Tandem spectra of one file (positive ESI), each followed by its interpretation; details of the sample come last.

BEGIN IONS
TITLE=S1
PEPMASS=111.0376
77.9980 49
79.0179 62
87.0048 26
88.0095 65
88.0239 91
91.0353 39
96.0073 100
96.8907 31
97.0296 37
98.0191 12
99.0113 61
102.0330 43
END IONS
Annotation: No confident match or formula. tR 214 s.

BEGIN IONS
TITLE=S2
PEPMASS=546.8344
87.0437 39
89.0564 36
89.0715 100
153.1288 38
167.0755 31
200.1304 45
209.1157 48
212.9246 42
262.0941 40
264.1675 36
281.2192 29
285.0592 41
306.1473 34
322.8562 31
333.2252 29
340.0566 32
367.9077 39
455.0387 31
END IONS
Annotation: Fragments with one fitting formula: 89.0715 C3H9N2O+, 87.0437 C4H7O2+. tR 218 s.

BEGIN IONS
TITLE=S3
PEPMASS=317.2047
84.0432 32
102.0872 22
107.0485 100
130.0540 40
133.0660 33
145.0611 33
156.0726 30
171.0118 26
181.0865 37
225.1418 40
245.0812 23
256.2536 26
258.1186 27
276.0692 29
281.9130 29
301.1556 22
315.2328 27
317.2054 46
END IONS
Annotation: Best ion formula, uncertain: C15H29N2O5+. This scan alone may not settle the call. Much of the strong signal is not assigned to this ion. tR 217 s.

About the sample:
Organism or sample type: Homo sapiens
MS platform: maXis
Method: C18 positive ESI, maXis Q-TOF
Clinical group: healthy
Time: week 9
Treatment: personal products resumed
Material: skin swab, Armpit
Project: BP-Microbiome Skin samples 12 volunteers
